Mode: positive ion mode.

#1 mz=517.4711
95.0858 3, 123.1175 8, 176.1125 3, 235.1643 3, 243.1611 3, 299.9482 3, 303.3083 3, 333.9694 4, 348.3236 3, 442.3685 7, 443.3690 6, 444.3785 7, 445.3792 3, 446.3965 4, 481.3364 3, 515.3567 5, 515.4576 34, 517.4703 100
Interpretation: Fragments with one fitting formula: 123.1175 C9H15+, 95.0858 C7H11+. Candidate ion formulas, none certain: C33H61N2O2+ (score 0.13, explains 44%). Retention time: 7.2 min.

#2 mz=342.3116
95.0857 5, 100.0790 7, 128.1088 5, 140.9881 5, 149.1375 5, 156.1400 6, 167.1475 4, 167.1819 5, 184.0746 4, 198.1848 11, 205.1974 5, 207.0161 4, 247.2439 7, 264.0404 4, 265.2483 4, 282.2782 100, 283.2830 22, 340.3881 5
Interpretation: Assigned ions: 282.2782 C18H36NO+, 198.1848 C12H24NO+, 95.0857 C7H11+. Ion formula probably C19H40N3O2+. (p = 0.53). Retention time: 7.2 min.

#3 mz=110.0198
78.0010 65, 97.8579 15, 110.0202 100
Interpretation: Reads as magnesium adduct ion (MgC2H7O2Na+). This scan alone may not settle the call. (p = 0.79). Retention time: 7.2 min.

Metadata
Organism: Homo sapiens
Mass spectrometer: maXis
Extract: methanol-water (4:1)
Dentition stage: Mixed
Clinical group: severe dental caries
Material: saliva
Method: C18 reverse phase, ESI positive, maXis
Data set: Children Saliva
